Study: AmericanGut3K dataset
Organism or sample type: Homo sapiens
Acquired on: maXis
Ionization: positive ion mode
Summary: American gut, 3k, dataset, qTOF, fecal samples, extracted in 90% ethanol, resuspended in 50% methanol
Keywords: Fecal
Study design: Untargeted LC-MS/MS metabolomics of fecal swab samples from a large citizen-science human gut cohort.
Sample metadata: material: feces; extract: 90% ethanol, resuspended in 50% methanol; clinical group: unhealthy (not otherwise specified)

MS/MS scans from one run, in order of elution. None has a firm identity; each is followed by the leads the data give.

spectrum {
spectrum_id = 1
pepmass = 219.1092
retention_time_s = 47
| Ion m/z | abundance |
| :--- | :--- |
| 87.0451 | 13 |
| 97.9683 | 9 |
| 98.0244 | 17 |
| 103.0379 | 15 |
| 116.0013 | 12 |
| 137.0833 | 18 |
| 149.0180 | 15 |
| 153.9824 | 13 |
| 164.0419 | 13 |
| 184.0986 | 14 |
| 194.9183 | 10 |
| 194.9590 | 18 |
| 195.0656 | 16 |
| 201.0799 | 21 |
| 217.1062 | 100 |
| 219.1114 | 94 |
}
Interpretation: Low-mass fragments fit 98.0244 C4H4NO2+.

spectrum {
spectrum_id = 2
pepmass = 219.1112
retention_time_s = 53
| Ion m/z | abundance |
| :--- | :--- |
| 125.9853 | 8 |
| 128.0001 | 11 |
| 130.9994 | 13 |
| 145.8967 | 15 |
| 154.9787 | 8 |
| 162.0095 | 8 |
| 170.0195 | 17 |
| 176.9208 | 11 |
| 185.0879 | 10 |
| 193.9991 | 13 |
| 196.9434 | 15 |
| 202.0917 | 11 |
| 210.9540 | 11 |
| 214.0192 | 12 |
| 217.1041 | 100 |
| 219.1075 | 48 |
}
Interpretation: Ion formula probably C12H15N2O2+. A better scan would help confirm this.

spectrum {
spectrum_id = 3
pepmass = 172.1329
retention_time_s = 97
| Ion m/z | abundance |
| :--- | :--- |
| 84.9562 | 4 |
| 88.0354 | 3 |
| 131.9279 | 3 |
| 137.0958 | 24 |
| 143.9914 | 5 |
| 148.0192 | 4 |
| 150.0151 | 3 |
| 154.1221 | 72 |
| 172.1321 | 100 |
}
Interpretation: Mass differences fit H2O to 154.1221, H2O + NH3 to 137.0958. [M+H]+ of C9H17NO2, probably gabapentin, NCC1(CC(=O)O)CCCCC1. Likely class: Carboxylic acids and derivatives. A better scan would help confirm this.
Candidates for C9H17NO2 [M+H]+, with the chance of each: gabapentin, NCC1(CC(=O)O)CCCCC1: 82% | not listed: 18%

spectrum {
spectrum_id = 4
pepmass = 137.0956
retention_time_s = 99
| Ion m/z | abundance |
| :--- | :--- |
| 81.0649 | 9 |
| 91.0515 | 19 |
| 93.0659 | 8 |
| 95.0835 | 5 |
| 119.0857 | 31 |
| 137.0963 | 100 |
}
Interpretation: Mass differences fit H2O to 119.0857. Composition C9H13O+; not identified further. May be an in-source fragment.

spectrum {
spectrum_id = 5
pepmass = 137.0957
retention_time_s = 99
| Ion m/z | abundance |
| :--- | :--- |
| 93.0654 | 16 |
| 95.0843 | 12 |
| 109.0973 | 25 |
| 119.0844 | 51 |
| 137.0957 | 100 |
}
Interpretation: Mass differences fit H2O to 119.0844, C2H2O to 95.0843. Composition C9H13O+; not identified further. A better scan would help confirm this.

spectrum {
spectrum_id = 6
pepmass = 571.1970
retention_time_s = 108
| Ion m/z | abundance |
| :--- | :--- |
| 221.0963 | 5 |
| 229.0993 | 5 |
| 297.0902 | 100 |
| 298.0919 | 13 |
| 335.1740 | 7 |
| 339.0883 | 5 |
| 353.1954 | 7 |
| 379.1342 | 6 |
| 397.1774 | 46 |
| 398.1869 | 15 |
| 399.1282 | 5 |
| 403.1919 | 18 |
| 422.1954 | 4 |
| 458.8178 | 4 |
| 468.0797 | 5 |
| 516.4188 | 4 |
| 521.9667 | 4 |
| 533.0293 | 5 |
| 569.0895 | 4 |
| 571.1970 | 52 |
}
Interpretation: Ion formula probably C26H31N6O7S+.

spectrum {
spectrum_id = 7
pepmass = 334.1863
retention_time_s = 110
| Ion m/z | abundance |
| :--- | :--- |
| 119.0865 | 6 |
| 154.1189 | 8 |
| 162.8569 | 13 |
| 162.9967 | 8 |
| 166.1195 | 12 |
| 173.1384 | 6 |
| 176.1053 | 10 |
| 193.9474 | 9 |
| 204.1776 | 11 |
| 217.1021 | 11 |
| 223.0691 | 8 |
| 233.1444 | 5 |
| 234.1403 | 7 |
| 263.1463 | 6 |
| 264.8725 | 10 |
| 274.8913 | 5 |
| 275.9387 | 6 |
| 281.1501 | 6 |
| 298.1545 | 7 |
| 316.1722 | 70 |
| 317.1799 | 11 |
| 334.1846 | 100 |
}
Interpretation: Ion formula probably C15H28NO7+. A better scan would help confirm this.

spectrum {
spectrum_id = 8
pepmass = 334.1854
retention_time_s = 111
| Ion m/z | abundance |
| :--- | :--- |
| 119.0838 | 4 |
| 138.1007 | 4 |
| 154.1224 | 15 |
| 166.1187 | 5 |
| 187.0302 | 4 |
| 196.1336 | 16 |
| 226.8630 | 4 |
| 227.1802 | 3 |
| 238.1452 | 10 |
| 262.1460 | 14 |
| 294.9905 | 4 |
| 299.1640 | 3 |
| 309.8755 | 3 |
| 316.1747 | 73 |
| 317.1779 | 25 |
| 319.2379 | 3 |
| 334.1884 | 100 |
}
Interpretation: Mass differences fit H2O to 316.1747, C6H12O6 to 154.1224.
